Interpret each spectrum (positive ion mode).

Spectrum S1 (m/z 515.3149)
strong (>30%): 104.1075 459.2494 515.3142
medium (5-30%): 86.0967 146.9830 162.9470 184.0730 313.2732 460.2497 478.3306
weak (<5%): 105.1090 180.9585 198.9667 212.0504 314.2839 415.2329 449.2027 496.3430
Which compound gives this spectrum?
Not annotated. Elutes at 8.5 min.

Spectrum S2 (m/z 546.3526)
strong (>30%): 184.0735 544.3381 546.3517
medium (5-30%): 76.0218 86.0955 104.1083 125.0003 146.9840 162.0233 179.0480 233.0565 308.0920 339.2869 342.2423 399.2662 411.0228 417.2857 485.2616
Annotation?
Ion formula probably C26H54NNaO7P+. Likely class: Glycerophospholipids. Estimated probability 0.84. Elutes at 8.6 min.
Peak formulas, by exact mass: 104.1083: C5H14NO+ | 146.9840: C4H4O4P+ | 233.0565: C7H15NaO5P+ | 339.2869: C19H40NaO3+ | 342.2423: C15H37NO5P+ | 399.2662: C20H41NaO4P+ | 546.3517: C26H54NNaO7P+ precursor

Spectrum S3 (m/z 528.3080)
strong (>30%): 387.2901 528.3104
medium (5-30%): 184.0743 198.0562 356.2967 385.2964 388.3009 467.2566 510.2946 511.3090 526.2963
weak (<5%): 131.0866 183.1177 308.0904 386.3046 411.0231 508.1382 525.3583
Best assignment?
Ion formula probably C27H47NO7P+. Likely class: Glycerophospholipids. Estimated probability 0.74. Elutes at 8.6 min.
Peak formulas, by exact mass: 131.0866: C10H11+ | 183.1177: C14H15+ | 184.0743: C5H15NO4P+ | 198.0562: C12H8NO2+ | 308.0904: C11H19NO7P+ | 356.2967: C24H38NO+ | 387.2901: C25H39O3+ | 467.2566: C25H40O6P+ loss of C2H7NO | 511.3090: C27H46NO6P+• | 528.3104: C27H47NO7P+ precursor

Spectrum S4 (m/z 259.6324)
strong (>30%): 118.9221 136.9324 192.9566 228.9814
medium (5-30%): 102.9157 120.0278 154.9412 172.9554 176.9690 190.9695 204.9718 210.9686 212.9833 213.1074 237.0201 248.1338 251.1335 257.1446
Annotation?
Reads as inorganic or metal-containing ion. Estimated probability 0.65. Elutes at 8.6 min.

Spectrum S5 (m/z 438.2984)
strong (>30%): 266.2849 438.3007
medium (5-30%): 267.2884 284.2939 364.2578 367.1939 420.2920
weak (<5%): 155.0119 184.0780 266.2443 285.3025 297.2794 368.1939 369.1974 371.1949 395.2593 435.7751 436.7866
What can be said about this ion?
The ion is C21H45NO6P+. Elutes at 8.7 min.

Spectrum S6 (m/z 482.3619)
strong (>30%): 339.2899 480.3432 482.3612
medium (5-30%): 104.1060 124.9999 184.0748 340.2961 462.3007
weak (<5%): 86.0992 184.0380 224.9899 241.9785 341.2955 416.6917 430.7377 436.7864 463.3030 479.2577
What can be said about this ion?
Ion formula probably C24H53NO6P+. This scan alone may not settle the call. Elutes at 8.7 min.

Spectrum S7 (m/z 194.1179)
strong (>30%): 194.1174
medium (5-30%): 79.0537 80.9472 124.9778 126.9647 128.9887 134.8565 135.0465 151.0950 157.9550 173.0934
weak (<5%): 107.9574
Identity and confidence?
Ion formula probably C11H16NO2+. Elutes at 8.7 min.

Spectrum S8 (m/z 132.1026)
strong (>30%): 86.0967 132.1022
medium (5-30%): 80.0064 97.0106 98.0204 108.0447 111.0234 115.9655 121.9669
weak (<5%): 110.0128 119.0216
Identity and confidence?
Ion C6H14NO2+, likely [M+H]+ of C6H13NO2; structure open. This scan alone may not settle the call. Estimated probability 0.72. Elutes at 8.8 min.
Possible structures for C6H13NO2 [M+H]+ (probability): 47% Leucine, CC(C)CC(N)C(=O)O | 4% Isoleucine, CCC(C)C(N)C(=O)O | 49% something else
Peak formulas, by exact mass: 86.0967: C5H12N+ loss of CH2O2 | 132.1022: C6H14NO2+ precursor

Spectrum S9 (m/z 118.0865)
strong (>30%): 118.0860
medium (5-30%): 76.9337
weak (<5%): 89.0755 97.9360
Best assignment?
The ion is C5H12NO2+. Elutes at 8.8 min.

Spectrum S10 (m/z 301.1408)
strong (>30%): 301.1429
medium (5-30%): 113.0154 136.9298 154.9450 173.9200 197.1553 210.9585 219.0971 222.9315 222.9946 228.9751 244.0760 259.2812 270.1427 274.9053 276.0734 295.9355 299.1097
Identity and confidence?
The ion is C16H22NaO4+. This ion alone may not settle the call. Elutes at 9.0 min.

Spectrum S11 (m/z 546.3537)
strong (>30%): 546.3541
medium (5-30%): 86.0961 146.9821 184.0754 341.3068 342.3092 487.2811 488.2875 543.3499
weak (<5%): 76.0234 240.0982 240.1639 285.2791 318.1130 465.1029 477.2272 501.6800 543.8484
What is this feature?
Likely the lipid LPC 18:0 (C26H54NO7P, [M+Na]+). Estimated probability 0.73. Elutes at 9.1 min.
Peak formulas, by exact mass: 86.0961: C5H12N+ | 146.9821: C2H5NaO4P+ | 184.0754: C12H10NO+ | 285.2791: C18H37O2+ | 341.3068: C21H41O3+ | 487.2811: C23H45NaO7P+ loss of C3H9N | 546.3541: C26H54NNaO7P+ precursor

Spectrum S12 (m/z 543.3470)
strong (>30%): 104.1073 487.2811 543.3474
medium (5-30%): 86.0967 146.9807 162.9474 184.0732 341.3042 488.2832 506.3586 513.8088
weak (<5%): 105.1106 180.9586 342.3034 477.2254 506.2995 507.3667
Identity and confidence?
Unknown. Elutes at 9.3 min.

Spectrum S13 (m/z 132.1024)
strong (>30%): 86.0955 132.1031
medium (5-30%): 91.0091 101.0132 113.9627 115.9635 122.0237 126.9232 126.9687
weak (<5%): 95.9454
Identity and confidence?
The ion is C6H14NO2+. This scan alone may not settle the call. Elutes at 9.3 min.

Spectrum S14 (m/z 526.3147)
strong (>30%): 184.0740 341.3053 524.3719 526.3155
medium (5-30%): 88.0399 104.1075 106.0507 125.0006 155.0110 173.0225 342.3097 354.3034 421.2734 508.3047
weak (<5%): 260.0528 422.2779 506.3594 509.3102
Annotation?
The ion is C24H49NO9P+. Likely class: Glycerophospholipids. Estimated probability 1.00. Elutes at 9.3 min.
Peak formulas, by exact mass: 88.0399: C3H6NO2+ | 104.1075: C5H14NO+ | 106.0507: C3H8NO3+ | 125.0006: C2H6O4P+ | 155.0110: C3H8O5P+ | 173.0225: C3H10O6P+ | 184.0740: C5H15NO4P+ | 260.0528: C6H15NO8P+ | 341.3053: C21H41O3+ | 421.2734: C21H42O6P+ | 508.3047: C24H47NO8P+ loss of H2O | 526.3155: C24H49NO9P+ precursor

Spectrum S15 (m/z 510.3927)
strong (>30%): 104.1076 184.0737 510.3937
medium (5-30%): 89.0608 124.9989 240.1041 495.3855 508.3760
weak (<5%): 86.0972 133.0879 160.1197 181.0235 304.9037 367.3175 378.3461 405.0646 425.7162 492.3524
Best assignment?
A weak lead: LPC O-18:0, C26H56NO6P, [M+H]+. Estimated probability 0.58. Elutes at 9.5 min.
Peak formulas, by exact mass: 86.0972: C5H12N+ | 104.1076: C5H14NO+ | 184.0737: C5H15NO4P+ | 510.3937: C26H57NO6P+ precursor

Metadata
Species: Mus musculus
Instrument: Bruker impact HD (Q-TOF)
Study design: Maternal and fetal metabolites of pregnant mice at embryonic day 16.5 were profiled by LC-MS.
Time: embryonic day 16.5
Study: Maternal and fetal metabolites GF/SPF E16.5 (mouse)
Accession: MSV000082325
